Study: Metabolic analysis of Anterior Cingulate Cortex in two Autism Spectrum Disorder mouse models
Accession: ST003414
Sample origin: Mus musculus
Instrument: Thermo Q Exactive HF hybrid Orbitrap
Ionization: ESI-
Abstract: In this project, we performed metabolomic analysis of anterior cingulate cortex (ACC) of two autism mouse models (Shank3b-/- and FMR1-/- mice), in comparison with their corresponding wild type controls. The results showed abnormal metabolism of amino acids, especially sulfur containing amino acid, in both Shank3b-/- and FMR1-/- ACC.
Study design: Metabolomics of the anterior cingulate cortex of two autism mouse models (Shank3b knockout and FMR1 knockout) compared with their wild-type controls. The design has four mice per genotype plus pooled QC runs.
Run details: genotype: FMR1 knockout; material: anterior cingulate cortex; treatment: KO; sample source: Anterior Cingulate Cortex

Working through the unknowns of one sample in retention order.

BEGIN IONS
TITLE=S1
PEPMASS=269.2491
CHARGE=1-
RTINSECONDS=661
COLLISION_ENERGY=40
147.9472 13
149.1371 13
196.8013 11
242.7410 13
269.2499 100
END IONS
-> Tentative composition C17H33O2-.

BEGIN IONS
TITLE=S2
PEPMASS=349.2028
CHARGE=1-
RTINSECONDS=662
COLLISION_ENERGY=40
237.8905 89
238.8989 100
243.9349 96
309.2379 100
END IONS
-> Tentative composition C20H29O5-. Much of the strong signal is not assigned to this ion.

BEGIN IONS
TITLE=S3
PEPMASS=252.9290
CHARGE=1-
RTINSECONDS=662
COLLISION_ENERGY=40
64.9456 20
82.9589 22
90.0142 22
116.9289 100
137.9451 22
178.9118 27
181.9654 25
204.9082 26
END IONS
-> Reads as inorganic or metal-containing ion. Estimated probability 0.65. The spectrum may be mixed.

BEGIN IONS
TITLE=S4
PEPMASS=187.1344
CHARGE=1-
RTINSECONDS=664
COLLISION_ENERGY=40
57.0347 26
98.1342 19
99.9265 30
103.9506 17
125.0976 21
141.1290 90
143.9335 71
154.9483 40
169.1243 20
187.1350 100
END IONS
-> Ion formula C10H19O3-; adduct and structure open.

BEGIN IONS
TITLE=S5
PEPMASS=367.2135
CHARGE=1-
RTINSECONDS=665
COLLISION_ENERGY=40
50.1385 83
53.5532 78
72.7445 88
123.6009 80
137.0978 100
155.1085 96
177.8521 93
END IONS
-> Ion formula C20H31O6-; adduct and structure open. Much of the strong signal is not assigned to this ion.

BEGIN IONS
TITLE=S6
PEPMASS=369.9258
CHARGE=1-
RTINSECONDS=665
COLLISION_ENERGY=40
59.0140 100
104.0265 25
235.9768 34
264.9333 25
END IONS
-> Reads as inorganic or metal-containing ion. This scan alone may not settle the call. Estimated probability 0.78. The spectrum may be mixed.

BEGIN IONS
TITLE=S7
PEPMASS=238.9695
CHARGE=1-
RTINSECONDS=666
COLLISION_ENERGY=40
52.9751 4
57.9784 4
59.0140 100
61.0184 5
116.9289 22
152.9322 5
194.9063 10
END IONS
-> Candidate ion formulas, none certain: C6H7O6S2-, score 0.40.

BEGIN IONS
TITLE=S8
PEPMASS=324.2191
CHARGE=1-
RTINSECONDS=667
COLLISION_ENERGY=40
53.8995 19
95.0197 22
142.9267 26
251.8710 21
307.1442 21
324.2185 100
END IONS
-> Tentative composition C18H30NO4-. Much of the strong signal is not assigned to this ion.

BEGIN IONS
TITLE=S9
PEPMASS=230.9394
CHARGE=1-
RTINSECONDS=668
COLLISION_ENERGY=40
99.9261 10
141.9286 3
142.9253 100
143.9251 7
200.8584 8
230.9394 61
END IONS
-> Reads as inorganic or metal-containing ion. Estimated probability 0.80.

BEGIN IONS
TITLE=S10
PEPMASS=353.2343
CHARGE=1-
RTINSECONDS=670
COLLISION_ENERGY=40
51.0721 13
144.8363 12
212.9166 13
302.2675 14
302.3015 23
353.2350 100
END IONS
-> Tentative composition C20H33O5-.

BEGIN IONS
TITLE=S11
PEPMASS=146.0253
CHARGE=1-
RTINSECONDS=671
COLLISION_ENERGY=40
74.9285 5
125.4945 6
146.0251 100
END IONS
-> Tentative composition C8H4NO2-. This scan alone may not settle the call.

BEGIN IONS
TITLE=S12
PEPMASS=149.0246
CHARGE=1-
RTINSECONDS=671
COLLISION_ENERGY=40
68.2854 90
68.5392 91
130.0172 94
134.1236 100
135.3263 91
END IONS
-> Tentative composition C8H5O3-. This scan alone may not settle the call. Much of the strong signal is not assigned to this ion.

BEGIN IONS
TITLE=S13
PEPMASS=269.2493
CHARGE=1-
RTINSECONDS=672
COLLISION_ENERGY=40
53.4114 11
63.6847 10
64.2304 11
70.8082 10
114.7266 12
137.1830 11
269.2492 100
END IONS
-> Tentative composition C17H33O2-. This scan alone may not settle the call.

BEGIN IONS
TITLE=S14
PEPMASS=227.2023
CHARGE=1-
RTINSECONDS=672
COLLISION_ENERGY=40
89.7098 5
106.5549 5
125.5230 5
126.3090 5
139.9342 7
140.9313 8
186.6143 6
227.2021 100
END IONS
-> Ion formula C14H27O2-; adduct and structure open.

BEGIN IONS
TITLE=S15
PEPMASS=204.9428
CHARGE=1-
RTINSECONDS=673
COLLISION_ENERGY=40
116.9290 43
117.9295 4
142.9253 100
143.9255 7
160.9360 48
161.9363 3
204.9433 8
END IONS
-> Reads as inorganic or metal-containing ion. Estimated probability 0.80.

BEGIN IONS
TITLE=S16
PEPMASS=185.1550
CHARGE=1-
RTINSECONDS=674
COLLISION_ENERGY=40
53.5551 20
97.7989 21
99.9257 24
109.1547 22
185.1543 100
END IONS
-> Ion formula C11H21O2-; adduct and structure open. This scan alone may not settle the call. The spectrum may be mixed.

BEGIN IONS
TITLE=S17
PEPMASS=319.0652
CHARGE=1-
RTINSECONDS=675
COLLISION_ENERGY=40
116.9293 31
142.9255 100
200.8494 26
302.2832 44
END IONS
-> Reads as inorganic or metal-containing ion. Estimated probability 0.65.

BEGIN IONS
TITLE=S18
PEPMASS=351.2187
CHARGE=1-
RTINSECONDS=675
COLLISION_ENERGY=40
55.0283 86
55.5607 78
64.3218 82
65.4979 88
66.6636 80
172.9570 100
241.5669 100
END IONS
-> Ion formula C20H31O5-; adduct and structure open. This scan alone may not settle the call. Much of the strong signal is not assigned to this ion.

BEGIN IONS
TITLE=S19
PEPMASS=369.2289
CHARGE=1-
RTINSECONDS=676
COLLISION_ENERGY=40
59.0141 28 C2H3O2-
169.0877 100 C9H13O3-
195.1033 50 C11H15O3- (C9H18O3 lost)
212.7925 10
254.9426 12
258.8042 11
302.3040 18
369.2312 19 C20H33O6- (precursor)
END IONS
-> Tentatively TXB2, CCCCCC(O)C=CC1OC(O)CC(O)C1CC=CCCCC(=O)O (C20H34O6, [M-H]-). Estimated probability 0.54.
Chance of each structure for C20H34O6 [M-H]-: TXB2, CCCCCC(O)C=CC1OC(O)CC(O)C1CC=CCCCC(=O)O: 0.54 | CCCCCC(O)C1CC(O)C(C=CC(O)CC=CCCCC(=O)O)O1: 0.04 | something else: 0.42

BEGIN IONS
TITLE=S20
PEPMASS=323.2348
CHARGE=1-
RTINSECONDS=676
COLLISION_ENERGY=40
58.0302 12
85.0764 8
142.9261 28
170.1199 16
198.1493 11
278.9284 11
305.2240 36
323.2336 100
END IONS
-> Losses from the precursor: H2O to 305.2240.

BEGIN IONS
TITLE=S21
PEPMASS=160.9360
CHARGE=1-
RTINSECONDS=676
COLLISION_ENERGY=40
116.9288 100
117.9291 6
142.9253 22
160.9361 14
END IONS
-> Reads as inorganic or metal-containing ion. Estimated probability 0.80.

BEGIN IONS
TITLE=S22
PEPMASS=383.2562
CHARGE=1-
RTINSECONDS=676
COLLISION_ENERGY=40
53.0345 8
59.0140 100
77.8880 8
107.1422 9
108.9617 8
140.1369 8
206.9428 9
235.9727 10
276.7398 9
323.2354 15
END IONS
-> Losses from the precursor: C2H4O2 to 323.2354. Candidate ion formulas, none certain: C20H35N2O5-, score 0.49.
